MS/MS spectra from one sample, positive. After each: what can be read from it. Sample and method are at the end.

{"spectrumId": 1, "pepmass": 336.3261, "chargeState": "1+", "data": {"55.0546": [25, "C4H7+"], "57.0702": [26, "C4H9+"], "67.0544": [39, "C5H7+"], "69.0700": [65, "C5H9+"], "71.0857": [13, "C5H11+"], "81.0699": [86, "C6H9+"], "83.0856": [62, "C6H11+"], "93.0699": [17, "C7H9+"], "95.0856": [87, "C7H11+"], "97.0649": [13, "C6H9O+"], "97.1012": [54, "C7H13+"], "100.0757": [14, "C5H10NO+"], "107.0856": [18, "C8H11+"], "109.1013": [62, "C8H13+"], "111.0805": [11, "C7H11O+"], "111.1169": [22, "C8H15+"], "114.0915": [16, "C6H12NO+"], "119.0856": [12, "C9H11+"], "121.1012": 31, "123.1169": [36, "C9H15+"], "125.0961": [9, "C8H13O+"], "128.1070": [12, "C7H14NO+"], "133.1012": 17, "135.1169": [28, "C10H15+"], "137.1327": [18, "C10H17+ (loss of C12H25NO)"], "139.1118": [9, "C9H15O+ (loss of C13H27N)"], "147.1169": [15, "C11H15+ (loss of C11H27NO)"], "149.1325": [19, "C11H17+ (loss of C11H25NO)"], "151.1481": [10, "C11H19+ (loss of C11H23NO)"], "161.1325": [14, "C12H17+ (loss of C10H25NO)"], "175.1482": [10, "C13H19+ (loss of C9H23NO)"], "229.9596": 13, "301.2890": [34, "C22H37+ (loss of H2O + NH3)"], "319.2994": [100, "C22H39O+ (loss of NH3)"], "320.3028": 13, "336.3260": [61, "C22H42NO+ precursor"]}}
Interpretation: A weak lead: FA 22:2 amide, C22H41NO, [M+H]+. Retention 8.8 min.

{"spectrumId": 2, "pepmass": 564.5344, "chargeState": "1+", "data": {"55.0540": 2, "57.0696": 4, "62.0597": [48, "C2H8NO+"], "67.0544": [8, "C5H7+"], "69.0700": [8, "C5H9+"], "71.0492": 2, "71.0855": 2, "81.0699": [11, "C6H9+"], "83.0856": [4, "C6H11+"], "93.0698": 3, "95.0856": [7, "C7H11+"], "97.1011": 2, "107.0859": 2, "109.1012": [4, "C8H13+"], "119.0852": 2, "121.1013": 3, "123.1168": 4, "170.1541": 2, "184.1699": [5, "C11H22NO+"], "210.1854": [4, "C13H24NO+"], "282.2792": [81, "C18H36NO+"], "283.2859": 7, "300.2896": [23, "C18H38NO2+"], "308.2947": [100, "C20H38NO+"], "309.3035": 9, "325.2165": 4, "326.3053": [30, "C20H40NO2+"], "327.3087": 3, "343.2274": 4, "381.2422": 3, "407.2570": 5, "419.2541": 2, "455.2790": 13, "529.3672": 4, "546.3531": 4, "547.3760": 6}}
Interpretation: Ion C36H70NO3+, likely [M+H]+ of C36H69NO3; structure open. Class: Fatty Acyls. Retention 8.8 min.
Candidates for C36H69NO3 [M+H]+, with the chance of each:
N-hexadecanoyl-N-(2-hydroxyethyl)octadec-9-enamide, CCCCCCCCC=CCCCCCCCC(=O)N(CCO)C(=O)CCCCCCCCCCCCCCC 0.19
CCCCCCCCC=CCCCCCCCC(=O)NCCOC(=O)CCCCCCCCCCCCCCC (in silico) 0.10
CCCCCCCCC=CCCCCCCCC(=O)OCCNC(=O)CCCCCCCCCCCCCCC (in silico) 0.07
something else 0.64

{"spectrumId": 3, "pepmass": 407.2944, "chargeState": "1+", "data": {"55.0546": [21, "C4H7+"], "57.0702": [21, "C4H9+"], "69.0700": [91, "C5H9+"], "81.0699": [23, "C6H9+"], "83.0855": [85, "C6H11+"], "93.0699": [12, "C7H9+"], "95.0856": [31, "C7H11+"], "107.0856": [22, "C8H11+"], "109.1013": [21, "C8H13+"], "119.0855": [17, "C9H11+"], "121.1012": 17, "133.1013": 21, "135.1168": [12, "C10H15+"], "147.1170": [11, "C11H15+"], "154.0499": 38, "159.1169": [11, "C12H15+"], "173.0962": [47, "C12H13O+"], "187.0756": [14, "C12H11O2+"], "187.1117": [13, "C13H15O+"], "199.1118": [22, "C14H15O+"], "203.1796": [17, "C15H23+"], "210.1127": 27, "211.1121": [16, "C15H15O+ (loss of C13H24O)"], "221.1324": [10, "C17H17+ (loss of C11H22O2)"], "225.1272": [11, "C16H17O+ (loss of C12H22O)"], "239.1430": [16, "C17H19O+ (loss of C11H20O)"], "247.1482": [19, "C19H19+ (loss of C9H20O2)"], "253.1589": [9, "C18H21O+ (loss of C10H18O)"], "263.1429": [10, "C19H19O+ (loss of C9H20O)"], "265.1589": [16, "C19H21O+ (loss of C9H18O)"], "305.1901": [10, "C22H25O+ (loss of C6H14O)"], "319.2058": [11, "C23H27O+ (loss of C5H12O)"], "345.2574": [11, "C26H33+ (loss of C2H6O2)"], "371.2732": [16, "C28H35+ (loss of 2 H2O)"], "389.2838": [19, "C28H37O+ (loss of H2O)"], "407.2940": [100, "C28H39O2+ precursor"]}}
Interpretation: Ion formula probably C28H39O2+. This scan alone may not settle the call. Retention 8.8 min.

{"spectrumId": 4, "pepmass": 297.2428, "chargeState": "1+", "data": {"55.0546": [14, "C4H7+"], "57.0702": [28, "C4H9+"], "67.0544": [37, "C5H7+"], "69.0700": [33, "C5H9+"], "71.0856": [44, "C5H11+"], "79.0542": [13, "C6H7+"], "81.0700": [65, "C6H9+"], "83.0855": [38, "C6H11+"], "85.1012": [12, "C6H13+"], "93.0700": [22, "C7H9+"], "95.0856": [66, "C7H11+"], "97.1013": [23, "C7H13+"], "99.0805": [41, "C6H11O+ (loss of C12H22O2)"], "107.0856": [24, "C8H11+ (loss of C10H22O3)"], "109.0648": [23, "C7H9O+ (loss of C11H24O2)"], "109.1013": [39, "C8H13+ (loss of C10H20O3)"], "121.1012": 27, "123.1168": [18, "C9H15+ (loss of C9H18O3)"], "125.0960": [12, "C8H13O+ (loss of C10H20O2)"], "135.1169": [22, "C10H15+ (loss of C8H18O3)"], "137.0599": [18, "C8H9O2+ (loss of C10H24O)"], "138.0631": 13, "147.1169": [23, "C11H15+ (loss of C7H18O3)"], "149.1325": [13, "C11H17+ (loss of C7H16O3)"], "153.1276": [11, "C10H17O+ (loss of C8H16O2)"], "163.1483": [11, "C12H19+ (loss of C6H14O3)"], "167.1434": [12, "C11H19O+ (loss of C7H14O2)"], "168.1467": 15, "169.1597": [12, "C11H21O+ (loss of C7H12O2)"], "183.0806": 13, "183.1382": [12, "C11H19O2+ (loss of C7H14O)"], "243.2111": [14, "C18H27+ (loss of 3 H2O)"], "256.2635": 100, "261.2215": [19, "C18H29O+ (loss of 2 H2O)"], "278.2197": 36, "279.2322": [74, "C18H31O2+ (loss of H2O)"]}}
Interpretation: The ion is C18H33O3+. Retention 8.8 min.

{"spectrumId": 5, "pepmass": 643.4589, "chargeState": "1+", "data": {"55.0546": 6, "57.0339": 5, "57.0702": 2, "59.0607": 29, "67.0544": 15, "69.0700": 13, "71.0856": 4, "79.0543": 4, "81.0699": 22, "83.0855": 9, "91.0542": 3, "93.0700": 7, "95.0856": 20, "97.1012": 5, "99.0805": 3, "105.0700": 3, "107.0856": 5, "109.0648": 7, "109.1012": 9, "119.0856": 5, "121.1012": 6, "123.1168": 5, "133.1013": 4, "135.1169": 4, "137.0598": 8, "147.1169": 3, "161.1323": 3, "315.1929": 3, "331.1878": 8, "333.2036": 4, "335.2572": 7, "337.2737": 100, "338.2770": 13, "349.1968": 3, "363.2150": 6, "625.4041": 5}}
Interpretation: Low-mass fragments fit 137.0598 C8H9O2+, 123.1168 C9H15+, 109.1012 C8H13+, 109.0648 C7H9O+, 97.1012 C7H13+, 95.0856 C7H11+, 93.0700 C7H9+, 83.0855 C6H11+, 81.0699 C6H9+, 69.0700 C5H9+, 67.0544 C5H7+, 59.0607 C2H7N2+, 55.0546 C4H7+. Retention 8.8 min.

{"spectrumId": 6, "pepmass": 611.4272, "chargeState": "1+", "data": {"67.0544": 1, "81.0699": 2, "95.0856": 2, "306.2794": 2, "312.2318": 1, "315.1930": [20, "C18H28NaO3+"], "316.1964": 3, "317.2085": [6, "C18H30NaO3+"], "331.0602": 3, "331.1879": [26, "C18H28NaO4+"], "332.1913": 3, "333.2035": [100, "C18H30NaO4+"], "334.2069": 10, "611.4264": [33, "C36H60NaO6+ precursor"]}}
Interpretation: Ion formula probably C36H60NaO6+. This scan alone may not settle the call. Retention 8.8 min.

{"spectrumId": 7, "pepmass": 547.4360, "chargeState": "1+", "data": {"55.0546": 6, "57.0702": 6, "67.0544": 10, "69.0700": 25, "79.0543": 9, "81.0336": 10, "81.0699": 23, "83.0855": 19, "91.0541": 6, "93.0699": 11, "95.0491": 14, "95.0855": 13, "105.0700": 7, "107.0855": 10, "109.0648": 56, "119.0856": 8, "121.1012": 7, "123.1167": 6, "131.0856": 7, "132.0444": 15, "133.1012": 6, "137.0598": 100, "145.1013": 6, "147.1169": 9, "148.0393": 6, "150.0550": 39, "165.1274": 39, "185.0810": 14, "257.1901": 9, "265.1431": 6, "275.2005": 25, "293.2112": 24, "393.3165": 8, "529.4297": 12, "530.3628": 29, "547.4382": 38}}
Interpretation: Candidate ion formulas, none certain: C34H59O5+ (80% of fragment height). Under C34H59O5+: assigned ions: 293.2112 C18H29O3+, 275.2005 C18H27O2+, 265.1431 C15H21O4+, 257.1901 C18H25O+, 185.0810 C9H13O4+, 165.1274 C11H17O+, 147.1169 C11H15+, 145.1013 C11H13+, 137.0598 C8H9O2+, 131.0856 C10H11+, 123.1167 C9H15+, 119.0856 C9H11+, 109.0648 C7H9O+, 107.0855 C8H11+, 105.0700 C8H9+, 95.0855 C7H11+, 95.0491 C6H7O+, 93.0699 C7H9+, 91.0541 C7H7+, 83.0855 C6H11+, 81.0699 C6H9+, 81.0336 C5H5O+, 79.0543 C6H7+, 69.0700 C5H9+, 67.0544 C5H7+, 57.0702 C4H9+, 55.0546 C4H7+. Retention 8.8 min.

{"spectrumId": 8, "pepmass": 617.5129, "chargeState": "1+", "data": {"55.0546": [17, "C4H7+"], "57.0702": [14, "C4H9+"], "67.0544": [55, "C5H7+"], "69.0700": [38, "C5H9+"], "79.0543": [19, "C6H7+"], "81.0699": [87, "C6H9+"], "83.0856": [34, "C6H11+"], "93.0700": [36, "C7H9+"], "95.0856": [83, "C7H11+"], "97.1012": [25, "C7H13+"], "105.0700": [16, "C8H9+"], "107.0856": [31, "C8H11+"], "109.0648": [17, "C7H9O+"], "109.1013": [47, "C8H13+"], "119.0856": [19, "C9H11+"], "121.1012": 39, "123.1169": [29, "C9H15+"], "131.0857": [14, "C10H11+"], "133.1013": 17, "135.1169": [36, "C10H15+"], "137.0598": [42, "C8H9O2+"], "145.1012": [15, "C11H13+"], "147.1169": [18, "C11H15+"], "149.1325": [22, "C11H17+"], "159.1170": [14, "C12H15+"], "163.1482": [15, "C12H19+"], "165.1275": [19, "C11H17O+"], "173.1327": [15, "C13H17+"], "261.2214": [42, "C18H29O+"], "293.2112": [28, "C18H29O3+"], "306.2790": 29, "307.2267": [38, "C19H31O3+"], "335.2581": [34, "C21H35O3+"], "339.2890": [51, "C21H39O3+"], "599.5072": 23, "617.5169": [100, "C39H69O5+ precursor"]}}
Interpretation: Ion formula probably C39H69O5+. Retention 8.8 min.

{"spectrumId": 9, "pepmass": 687.4812, "chargeState": "1+", "data": {"55.0546": [6, "C4H7+"], "57.0338": [4, "C3H5O+"], "57.0702": 3, "67.0544": [16, "C5H7+"], "69.0700": [13, "C5H9+"], "79.0543": [8, "C6H7+"], "81.0699": [23, "C6H9+"], "83.0855": [9, "C6H11+"], "91.0542": 4, "93.0699": [12, "C7H9+"], "95.0855": [22, "C7H11+"], "97.1012": [6, "C7H13+"], "105.0700": 4, "107.0491": [6, "C7H7O+"], "107.0855": [8, "C8H11+"], "109.0648": [16, "C7H9O+"], "109.1012": [10, "C8H13+"], "119.0856": [5, "C9H11+"], "121.1012": 9, "123.1168": [5, "C9H15+"], "133.1012": 5, "135.1168": [9, "C10H15+"], "137.0598": [21, "C8H9O2+"], "145.1014": 4, "147.1169": 4, "163.1117": [5, "C11H15O+"], "273.1848": 4, "331.1877": [8, "C18H28NaO4+"], "333.2041": [5, "C18H30NaO4+"], "337.2736": [100, "C21H37O3+"], "338.2769": 12, "339.2892": [4, "C21H39O3+"], "349.1983": [17, "C18H30NaO5+"], "351.2140": [13, "C18H32NaO5+"], "407.2411": 3, "687.4796": [74, "C39H68NaO8+ precursor"]}}
Interpretation: Ion formula probably C39H68NaO8+. Another ion of the same compound would help confirm this. Retention 8.9 min.

{"spectrumId": 10, "pepmass": 615.4618, "chargeState": "1+", "data": {"55.0546": [5, "C4H7+"], "67.0544": [10, "C5H7+"], "69.0700": [7, "C5H9+"], "79.0543": [6, "C6H7+"], "81.0335": [4, "C5H5O+"], "81.0699": [17, "C6H9+"], "83.0855": [9, "C6H11+"], "85.0648": [3, "C5H9O+"], "93.0699": [8, "C7H9+"], "95.0492": [6, "C6H7O+"], "95.0855": [13, "C7H11+"], "105.0699": [5, "C8H9+"], "107.0856": [7, "C8H11+"], "109.0648": [13, "C7H9O+"], "109.1013": [7, "C8H13+"], "119.0856": [5, "C9H11+"], "121.1012": 6, "123.1169": [4, "C9H15+"], "133.1012": 4, "135.1169": [4, "C10H15+"], "137.0598": [28, "C8H9O2+"], "147.1168": [5, "C11H15+"], "165.1274": [15, "C11H17O+"], "275.2005": [6, "C18H27O2+"], "293.2111": [21, "C18H29O3+"], "306.2791": 63, "307.2268": [23, "C19H31O3+"], "307.2826": 19, "308.2945": 14, "309.2978": 5, "335.2188": [7, "C18H32NaO4+"], "337.2350": [35, "C18H34NaO4+"], "338.2384": 4, "413.3047": 5, "427.3205": 4, "615.4577": [100, "C36H64NaO6+ precursor"]}}
Interpretation: Ion C36H64NaO6+, likely [M+Na]+ of C36H64O6; structure open. This scan alone may not settle the call. Retention 8.9 min.

{"spectrumId": 11, "pepmass": 620.4521, "chargeState": "1+", "data": {"55.0545": 3, "57.0702": 3, "67.0543": [5, "C5H7+"], "69.0700": [6, "C5H9+"], "79.0543": 3, "81.0334": 3, "81.0699": [11, "C6H9+"], "83.0855": [6, "C6H11+"], "91.0542": 2, "93.0699": [4, "C7H9+"], "95.0491": [5, "C6H7O+"], "95.0855": [9, "C7H11+"], "105.0699": 3, "107.0856": 3, "109.0648": [15, "C7H9O+"], "109.1012": 4, "119.0856": 3, "121.1012": 3, "127.0754": 3, "137.0598": [37, "C8H9O2+"], "138.0632": 3, "147.1170": 3, "165.1274": [17, "C11H17O+"], "166.1307": 2, "173.0808": 3, "275.2007": [9, "C18H27O2+"], "291.1965": 3, "293.2111": [100, "C18H29O3+"], "294.2145": 14, "309.2418": 2, "313.2740": 4, "323.1851": [5, "C18H27O5+"], "337.2741": 3, "415.3206": [27, "C27H43O3+"], "416.3237": 8, "585.4146": [5, "C36H57O6+ (loss of H2O + NH3)"]}}
Interpretation: Ion C36H62NO7+, likely [M+NH4]+ of C36H58O7; structure open. Retention 8.9 min.

{"spectrumId": 12, "pepmass": 545.4024, "chargeState": "1+", "data": {"57.0702": 1, "69.0700": 2, "81.0698": 1, "95.0856": 1, "133.1012": 2, "139.0755": 2, "167.0700": 1, "169.0429": 3, "177.0883": 100, "178.0925": 4, "183.0653": 3, "185.0809": [8, "C9H13O4+"], "193.1199": 3, "207.0989": 61, "208.1020": 2, "221.0811": 2, "223.0966": 2, "223.1298": 2, "249.0760": 1, "253.1407": 14, "267.0863": 1, "269.1016": 2, "279.1589": 2, "283.1512": 19, "284.1537": 1, "301.1617": 3, "311.2938": 2, "325.1631": 1, "329.1932": [9, "C15H30NaO6+"], "379.2099": 1, "437.3231": 7}}
Interpretation: Ion formula probably C28H58NaO8+. Another ion of the same compound would help confirm this. Retention 8.9 min.

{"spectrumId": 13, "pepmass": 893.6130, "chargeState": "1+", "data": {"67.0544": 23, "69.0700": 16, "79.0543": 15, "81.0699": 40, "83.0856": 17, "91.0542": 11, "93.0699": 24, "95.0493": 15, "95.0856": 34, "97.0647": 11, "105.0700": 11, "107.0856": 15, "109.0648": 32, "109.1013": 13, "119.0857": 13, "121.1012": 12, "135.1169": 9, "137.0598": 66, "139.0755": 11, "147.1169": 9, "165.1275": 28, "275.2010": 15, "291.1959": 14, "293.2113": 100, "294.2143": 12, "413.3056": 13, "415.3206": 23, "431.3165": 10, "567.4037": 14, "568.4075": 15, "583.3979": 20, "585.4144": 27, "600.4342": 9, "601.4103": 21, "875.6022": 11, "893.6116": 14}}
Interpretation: Precursor loses H2O to 875.6022. Low-mass fragments fit 165.1275 C11H17O+, 147.1169 C11H15+, 139.0755 C8H11O2+, 135.1169 C10H15+, 119.0857 C9H11+, 109.1013 C8H13+, 109.0648 C7H9O+, 107.0856 C8H11+, 105.0700 C8H9+, 97.0647 C6H9O+, 95.0856 C7H11+, 95.0493 C6H7O+, 93.0699 C7H9+, 91.0542 C7H7+, 83.0856 C6H11+, 81.0699 C6H9+, 79.0543 C6H7+, 69.0700 C5H9+, 67.0544 C5H7+. Retention 8.9 min.

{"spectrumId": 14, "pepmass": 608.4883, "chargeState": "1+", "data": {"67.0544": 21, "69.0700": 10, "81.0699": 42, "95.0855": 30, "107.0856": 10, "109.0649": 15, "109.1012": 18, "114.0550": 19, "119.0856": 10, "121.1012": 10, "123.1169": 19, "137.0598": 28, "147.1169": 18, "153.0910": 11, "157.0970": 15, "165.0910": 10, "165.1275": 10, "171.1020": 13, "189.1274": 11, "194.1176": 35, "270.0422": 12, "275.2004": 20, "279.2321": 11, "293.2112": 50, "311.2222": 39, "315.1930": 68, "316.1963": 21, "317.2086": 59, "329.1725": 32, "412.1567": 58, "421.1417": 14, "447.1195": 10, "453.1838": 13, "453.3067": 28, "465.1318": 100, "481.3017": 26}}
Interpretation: Ion formula probably C36H66NO6+. Retention 8.9 min.

{"spectrumId": 15, "pepmass": 603.4247, "chargeState": "1+", "data": {"55.0546": 2, "67.0544": 4, "69.0700": 4, "79.0543": 3, "81.0335": 2, "81.0699": [7, "C6H9+"], "83.0855": [5, "C6H11+"], "93.0699": 3, "95.0492": [4, "C6H7O+"], "95.0855": [9, "C7H11+"], "105.0699": 2, "107.0856": 3, "109.0648": [15, "C7H9O+"], "113.0961": 3, "119.0856": 2, "121.1012": 2, "137.0598": [41, "C8H9O2+"], "138.0631": 2, "139.0754": 2, "147.1169": 2, "165.0910": 3, "165.1274": [18, "C11H17O+"], "167.1429": [6, "C11H19O+"], "173.0807": 2, "275.2006": [11, "C18H27O2+"], "277.2163": [6, "C18H29O2+"], "291.1954": 2, "293.2111": [100, "C18H29O3+"], "294.2144": 12, "295.2267": [22, "C18H31O3+"], "415.3205": [15, "C27H43O3+ (loss of C9H16O4)"], "416.3236": 2, "433.3306": 4, "491.3369": 3, "585.4130": 2, "603.4238": [2, "C36H59O7+ precursor"]}}
Interpretation: Ion formula probably C36H59O7+. Retention 8.9 min.

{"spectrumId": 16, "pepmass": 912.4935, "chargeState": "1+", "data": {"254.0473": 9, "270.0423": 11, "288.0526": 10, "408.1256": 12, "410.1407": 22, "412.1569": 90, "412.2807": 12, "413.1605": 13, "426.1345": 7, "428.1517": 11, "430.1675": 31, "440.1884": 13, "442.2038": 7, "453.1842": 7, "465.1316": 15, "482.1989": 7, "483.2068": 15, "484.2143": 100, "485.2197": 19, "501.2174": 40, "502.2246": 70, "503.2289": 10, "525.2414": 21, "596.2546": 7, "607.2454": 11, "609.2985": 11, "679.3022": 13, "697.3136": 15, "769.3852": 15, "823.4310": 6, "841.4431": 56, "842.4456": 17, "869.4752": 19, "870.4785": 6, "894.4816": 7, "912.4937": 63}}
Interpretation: Not annotated. Retention 9.0 min.

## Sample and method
Source: Alternaria
Acquired on: Q Exactive
Run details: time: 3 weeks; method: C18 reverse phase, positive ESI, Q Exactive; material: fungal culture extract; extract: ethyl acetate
Study: Chemical and Genetic Fungal Diversity
